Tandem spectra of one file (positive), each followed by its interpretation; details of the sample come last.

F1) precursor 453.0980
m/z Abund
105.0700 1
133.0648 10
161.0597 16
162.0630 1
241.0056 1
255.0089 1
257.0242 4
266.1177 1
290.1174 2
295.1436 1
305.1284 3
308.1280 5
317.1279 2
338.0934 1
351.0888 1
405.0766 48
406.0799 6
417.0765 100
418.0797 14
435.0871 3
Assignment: Tentative composition C21H23Cl2N2O5+. Estimated probability 0.51. tR 245 s.
Annotated peaks: 417.0765 = C21H19Cl2N2O3+ loss of 2 H2O; 405.0766 = C20H19Cl2N2O3+ loss of CH4O2; 308.1280 = C19H18NO3+ loss of C2H5Cl2NO2; 161.0597 = C10H9O2+; 133.0648 = C9H9O+

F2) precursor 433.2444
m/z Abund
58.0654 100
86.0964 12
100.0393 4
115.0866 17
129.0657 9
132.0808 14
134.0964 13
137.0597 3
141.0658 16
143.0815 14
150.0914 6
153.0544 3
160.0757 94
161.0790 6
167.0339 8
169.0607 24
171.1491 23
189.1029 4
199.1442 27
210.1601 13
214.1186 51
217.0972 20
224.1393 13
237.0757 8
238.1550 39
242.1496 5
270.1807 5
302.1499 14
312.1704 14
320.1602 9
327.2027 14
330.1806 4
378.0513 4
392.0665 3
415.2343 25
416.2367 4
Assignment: Tentatively CC(C)CC1NC(=O)C(C)N(C)C(=O)CNC(=O)C(C(O)c2ccccc2)N(C)C1=O or a related isomer (C22H32N4O5, [M+H]+). Class: Carboxylic acids and derivatives. Estimated probability 0.66. tR 248 s.
Possible structures for C22H32N4O5 [M+H]+ (probability): CC(C)CC1NC(=O)C(C)N(C)C(=O)CNC(=O)C(C(O)c2ccccc2)N(C)C1=O 0.66; something else 0.34
Annotated peaks: 415.2343 = C22H31N4O4+ loss of H2O; 330.1806 = C18H24N3O3+ loss of C4H9NO2; 327.2027 = C15H27N4O4+ loss of C7H6O; 320.1602 = C16H22N3O4+ loss of C6H11NO; 312.1704 = C18H22N3O2+ loss of C4H11NO3; 302.1499 = C16H20N3O3+ loss of C6H13NO2; 270.1807 = C13H24N3O3+ loss of C9H9NO2; 242.1496 = C11H20N3O3+ loss of C11H13NO2; 238.1550 = C12H20N3O2+ loss of C10H13NO3; 237.0757 = C12H13O5+ loss of C10H20N4; 224.1393 = C11H18N3O2+; 217.0972 = C12H13N2O2+; 214.1186 = C9H16N3O3+; 210.1601 = C11H20N3O+; 199.1442 = C10H19N2O2+; 189.1029 = C11H13N2O+; 171.1491 = C9H19N2O+; 169.0607 = C7H9N2O3+; 167.0339 = C8H7O4+; 160.0757 = C10H10NO+; 150.0914 = C9H12NO+; 143.0815 = C6H11N2O2+; 141.0658 = C6H9N2O2+; 134.0964 = C9H12N+; 132.0808 = C9H10N+; 129.0657 = C5H9N2O2+; 115.0866 = C5H11N2O+; 100.0393 = C4H6NO2+; 86.0964 = C5H12N+; 58.0654 = C3H8N+

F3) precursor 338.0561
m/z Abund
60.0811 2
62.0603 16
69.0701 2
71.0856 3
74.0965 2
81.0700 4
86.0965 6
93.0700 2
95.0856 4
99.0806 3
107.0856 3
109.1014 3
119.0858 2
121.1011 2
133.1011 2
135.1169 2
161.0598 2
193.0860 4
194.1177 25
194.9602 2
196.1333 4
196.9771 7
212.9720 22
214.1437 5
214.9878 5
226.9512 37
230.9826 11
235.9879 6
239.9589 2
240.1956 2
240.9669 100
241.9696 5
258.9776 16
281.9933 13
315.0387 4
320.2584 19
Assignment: Reads as inorganic or metal-containing ion. A better scan would help confirm this. Estimated probability 0.78. tR 248 s.

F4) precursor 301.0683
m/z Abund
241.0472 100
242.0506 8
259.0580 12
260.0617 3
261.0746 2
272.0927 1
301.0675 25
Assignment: Tentative composition C14H14NaO6+. Estimated probability 0.80. tR 248 s.
Annotated peaks: 301.0675 = C14H14NaO6+ precursor; 259.0580 = C12H12NaO5+ loss of C2H2O; 241.0472 = C12H10NaO4+ loss of C2H4O2

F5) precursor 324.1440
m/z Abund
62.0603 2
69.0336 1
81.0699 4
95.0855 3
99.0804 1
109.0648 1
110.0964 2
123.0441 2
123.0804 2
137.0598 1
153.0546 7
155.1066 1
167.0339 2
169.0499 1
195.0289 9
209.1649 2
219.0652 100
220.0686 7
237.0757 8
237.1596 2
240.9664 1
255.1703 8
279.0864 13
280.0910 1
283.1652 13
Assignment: Tentative composition C16H22NO6+. Estimated probability 0.80. tR 249 s.
Annotated peaks: 279.0864 = C14H15O6+ loss of C2H7N; 237.0757 = C12H13O5+ loss of C4H9NO; 219.0652 = C12H11O4+ loss of C4H11NO2; 195.0289 = C9H7O5+ loss of C7H15NO; 153.0546 = C8H9O3+ loss of C8H13NO3; 81.0699 = C6H9+

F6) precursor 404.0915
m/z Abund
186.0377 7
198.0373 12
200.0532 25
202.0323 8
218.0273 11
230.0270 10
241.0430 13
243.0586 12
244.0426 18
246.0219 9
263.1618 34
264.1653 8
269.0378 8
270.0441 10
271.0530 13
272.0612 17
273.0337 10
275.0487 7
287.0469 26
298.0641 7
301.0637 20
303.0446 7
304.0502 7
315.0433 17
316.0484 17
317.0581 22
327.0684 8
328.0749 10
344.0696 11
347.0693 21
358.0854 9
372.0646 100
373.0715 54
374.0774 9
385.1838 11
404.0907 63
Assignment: Precursor loses CH4O to 372.0646, C2H4O2 to 344.0696. tR 250 s.

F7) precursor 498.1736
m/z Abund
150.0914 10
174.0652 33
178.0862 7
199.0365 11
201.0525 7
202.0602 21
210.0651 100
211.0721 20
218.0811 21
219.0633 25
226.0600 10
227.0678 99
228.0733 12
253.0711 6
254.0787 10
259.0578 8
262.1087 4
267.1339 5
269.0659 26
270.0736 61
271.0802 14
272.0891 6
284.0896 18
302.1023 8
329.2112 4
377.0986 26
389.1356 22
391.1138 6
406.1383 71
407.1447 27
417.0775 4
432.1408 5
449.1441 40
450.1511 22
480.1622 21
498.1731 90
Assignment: Precursor loses H2O to 480.1622. Low-mass fragments fit 150.0914 C9H12NO+. tR 250 s.

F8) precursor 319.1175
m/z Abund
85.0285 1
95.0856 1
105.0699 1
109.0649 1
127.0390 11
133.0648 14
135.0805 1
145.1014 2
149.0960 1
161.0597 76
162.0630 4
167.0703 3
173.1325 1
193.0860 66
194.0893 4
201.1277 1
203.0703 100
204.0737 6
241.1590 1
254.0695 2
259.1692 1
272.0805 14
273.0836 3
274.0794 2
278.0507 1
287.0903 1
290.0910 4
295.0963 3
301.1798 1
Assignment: Likely formula C17H18O6 ([M+H]+, ion C17H19O6+). Estimated probability 0.76. tR 253 s.
Annotated peaks: 203.0703 = C12H11O3+ loss of C5H8O3; 193.0860 = C11H13O3+ loss of C6H6O3; 161.0597 = C10H9O2+ loss of C7H10O4; 133.0648 = C9H9O+ loss of C8H10O5; 127.0390 = C6H7O3+ loss of C11H12O3

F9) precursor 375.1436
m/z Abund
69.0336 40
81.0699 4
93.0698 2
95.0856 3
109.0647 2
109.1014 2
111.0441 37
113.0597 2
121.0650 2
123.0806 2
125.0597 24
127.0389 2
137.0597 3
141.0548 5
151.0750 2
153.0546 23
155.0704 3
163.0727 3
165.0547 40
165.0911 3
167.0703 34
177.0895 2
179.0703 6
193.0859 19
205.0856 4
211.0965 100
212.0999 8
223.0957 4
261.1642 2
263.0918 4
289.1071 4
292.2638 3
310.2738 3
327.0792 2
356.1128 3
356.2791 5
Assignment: Likely formula C20H22O7 ([M+H]+, ion C20H23O7+). Estimated probability 0.79. tR 253 s.
Annotated peaks: 289.1071 = C16H17O5+ loss of C4H6O2; 211.0965 = C11H15O4+ loss of C9H8O3; 193.0859 = C11H13O3+ loss of C9H10O4; 179.0703 = C10H11O3+ loss of C10H12O4; 167.0703 = C9H11O3+; 165.0547 = C9H9O3+; 153.0546 = C8H9O3+; 141.0548 = C7H9O3+; 125.0597 = C7H9O2+; 111.0441 = C6H7O2+; 69.0336 = C4H5O+

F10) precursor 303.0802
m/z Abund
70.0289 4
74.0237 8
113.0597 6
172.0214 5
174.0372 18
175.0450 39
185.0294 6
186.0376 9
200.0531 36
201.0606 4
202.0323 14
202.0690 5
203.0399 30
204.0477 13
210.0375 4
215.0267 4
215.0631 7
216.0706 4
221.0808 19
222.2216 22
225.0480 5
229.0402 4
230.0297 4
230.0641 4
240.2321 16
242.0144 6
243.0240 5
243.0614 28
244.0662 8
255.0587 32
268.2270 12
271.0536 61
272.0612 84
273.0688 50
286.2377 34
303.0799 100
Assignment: Likely formula C15H14N2O3S ([M+H]+, ion C15H15N2O3S+). Estimated probability 0.78. tR 254 s.
Annotated peaks: 303.0799 = C15H15N2O3S+ precursor; 273.0688 = C14H13N2O2S+ loss of CH2O; 272.0612 = C14H12N2O2S+•; 271.0536 = C14H11N2O2S+ loss of CH4O; 255.0587 = C14H11N2OS+ loss of CH4O2; 230.0641 = C13H12NOS+ loss of C2H3NO2; 225.0480 = C13H9N2S+ loss of C2H6O3; 215.0631 = C12H11N2S+ loss of C3H4O3; 215.0267 = C11H7N2OS+ loss of C4H8O2; 210.0375 = C13H8NS+ loss of C2H7NO3; 204.0477 = C11H10NOS+ loss of C4H5NO2; 203.0399 = C11H9NOS+•; 202.0690 = C12H12NS+ loss of C3H3NO3; 202.0323 = C11H8NOS+ loss of C4H7NO2; 200.0531 = C12H10NS+ loss of C3H5NO3; 186.0376 = C11H8NS+ loss of C4H7NO3; 175.0450 = C10H9NS+•; 174.0372 = C10H8NS+ loss of C5H7NO3; 172.0214 = C10H6NS+ loss of C5H9NO3; 113.0597 = C6H9O2+ loss of C9H6N2OS; 74.0237 = C2H4NO2+; 70.0289 = C3H4NO+

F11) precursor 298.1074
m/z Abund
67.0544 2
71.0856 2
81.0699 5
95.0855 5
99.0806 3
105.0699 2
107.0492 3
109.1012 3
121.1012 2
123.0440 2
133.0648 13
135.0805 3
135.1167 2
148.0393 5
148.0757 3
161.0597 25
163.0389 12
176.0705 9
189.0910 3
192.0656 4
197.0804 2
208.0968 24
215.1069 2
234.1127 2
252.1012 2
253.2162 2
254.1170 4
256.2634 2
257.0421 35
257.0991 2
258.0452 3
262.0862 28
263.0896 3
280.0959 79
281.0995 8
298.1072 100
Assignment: Likely formula C17H15NO4 ([M+H]+, ion C17H16NO4+). Estimated probability 0.82. tR 254 s.
Annotated peaks: 298.1072 = C17H16NO4+ precursor; 280.0959 = C17H14NO3+ loss of H2O; 262.0862 = C17H12NO2+ loss of 2 H2O; 254.1170 = C16H16NO2+ loss of CO2; 192.0656 = C10H10NO3+ loss of C7H6O; 176.0705 = C10H10NO2+ loss of C7H6O2; 163.0389 = C9H7O3+ loss of C8H9NO; 161.0597 = C10H9O2+ loss of C7H7NO2; 148.0393 = C8H6NO2+ loss of C9H10O2; 133.0648 = C9H9O+ loss of C8H7NO3; 95.0855 = C7H11+; 81.0699 = C6H9+

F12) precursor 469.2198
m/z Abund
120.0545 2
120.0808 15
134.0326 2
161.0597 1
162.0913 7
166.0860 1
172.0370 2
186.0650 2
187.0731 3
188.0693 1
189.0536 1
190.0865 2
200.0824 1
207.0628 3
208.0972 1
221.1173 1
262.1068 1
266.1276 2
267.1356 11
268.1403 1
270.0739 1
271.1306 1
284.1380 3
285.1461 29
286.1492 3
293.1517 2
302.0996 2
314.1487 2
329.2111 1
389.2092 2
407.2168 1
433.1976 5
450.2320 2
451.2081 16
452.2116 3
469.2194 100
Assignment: Low-mass fragments fit 120.0808 C8H10N+. tR 255 s.

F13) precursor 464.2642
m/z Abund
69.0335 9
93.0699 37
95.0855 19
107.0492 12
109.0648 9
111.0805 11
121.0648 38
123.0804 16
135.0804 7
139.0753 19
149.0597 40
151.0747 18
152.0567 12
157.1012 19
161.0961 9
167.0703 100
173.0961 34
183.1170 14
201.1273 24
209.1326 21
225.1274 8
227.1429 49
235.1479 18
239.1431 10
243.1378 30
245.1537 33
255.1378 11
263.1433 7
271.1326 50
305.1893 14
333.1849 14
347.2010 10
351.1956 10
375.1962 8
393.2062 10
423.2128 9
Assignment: Likely formula C25H34O7 ([M+NH4]+, ion C25H38NO7+). Estimated probability 0.85. tR 255 s.
Annotated peaks: 393.2062 = C25H29O4+ loss of H9NO3; 375.1962 = C25H27O3+ loss of H11NO4; 351.1956 = C23H27O3+ loss of C2H11NO4; 347.2010 = C24H27O2+ loss of CH11NO5; 333.1849 = C23H25O2+ loss of C2H13NO5; 305.1893 = C22H25O+ loss of C3H13NO6; 271.1326 = C17H19O3+ loss of C8H19NO4; 255.1378 = C17H19O2+; 245.1537 = C16H21O2+; 243.1378 = C16H19O2+; 239.1431 = C17H19O+; 235.1479 = C18H19+; 227.1429 = C16H19O+; 225.1274 = C16H17O+; 209.1326 = C16H17+; 201.1273 = C14H17O+; 183.1170 = C14H15+; 173.0961 = C12H13O+; 167.0703 = C9H11O3+; 161.0961 = C11H13O+; 157.1012 = C12H13+; 151.0747 = C9H11O2+; 149.0597 = C9H9O2+; 139.0753 = C8H11O2+; 135.0804 = C9H11O+; 123.0804 = C8H11O+; 121.0648 = C8H9O+; 111.0805 = C7H11O+; 109.0648 = C7H9O+; 107.0492 = C7H7O+; 95.0855 = C7H11+; 93.0699 = C7H9+; 69.0335 = C4H5O+

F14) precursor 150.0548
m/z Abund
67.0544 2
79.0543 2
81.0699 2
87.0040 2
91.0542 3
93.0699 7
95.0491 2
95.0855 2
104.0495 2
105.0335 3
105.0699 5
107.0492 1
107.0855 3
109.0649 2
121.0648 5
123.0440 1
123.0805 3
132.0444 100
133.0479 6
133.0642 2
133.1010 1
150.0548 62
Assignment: Likely formula C8H7NO2 ([M+H]+, ion C8H8NO2+). Estimated probability 0.85. tR 256 s.
Annotated peaks: 150.0548 = C8H8NO2+ precursor; 132.0444 = C8H6NO+ loss of H2O

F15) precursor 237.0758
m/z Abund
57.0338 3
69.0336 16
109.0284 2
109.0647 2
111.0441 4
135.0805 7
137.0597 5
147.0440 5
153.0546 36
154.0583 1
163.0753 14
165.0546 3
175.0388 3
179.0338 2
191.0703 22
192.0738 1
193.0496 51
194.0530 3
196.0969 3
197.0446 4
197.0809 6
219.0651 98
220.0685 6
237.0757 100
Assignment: Tentatively Radicinin, CC=Cc1cc2c(c(=O)o1)C(=O)C(O)C(C)O2 or a related isomer (C12H12O5, [M+H]+). Estimated probability 0.51. tR 256 s.
Possible structures for C12H12O5 [M+H]+ (probability): Radicinin, CC=Cc1cc2c(c(=O)o1)C(=O)C(O)C(C)O2 0.48; CC=Cc1cc2c(c(=O)o1)C(=O)C(O)(CC)O2 0.12; something else 0.40
Annotated peaks: 237.0757 = C12H13O5+ precursor; 219.0651 = C12H11O4+ loss of H2O; 193.0496 = C10H9O4+ loss of C2H4O; 191.0703 = C11H11O3+ loss of CH2O2; 163.0753 = C10H11O2+ loss of C2H2O3; 153.0546 = C8H9O3+ loss of C4H4O2; 147.0440 = C9H7O2+ loss of C3H6O3; 137.0597 = C8H9O2+ loss of C4H4O3; 135.0805 = C9H11O+ loss of C3H2O4; 69.0336 = C4H5O+ loss of C8H8O4

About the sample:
Organism: Alternaria
Instrument: Q Exactive
Study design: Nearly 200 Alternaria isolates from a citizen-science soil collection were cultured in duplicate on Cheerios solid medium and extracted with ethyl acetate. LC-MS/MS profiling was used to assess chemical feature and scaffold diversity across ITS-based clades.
Time: 3 weeks
Method: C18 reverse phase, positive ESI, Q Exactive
Extract: ethyl acetate
Material: fungal culture extract
Dataset: Chemical and Genetic Fungal Diversity
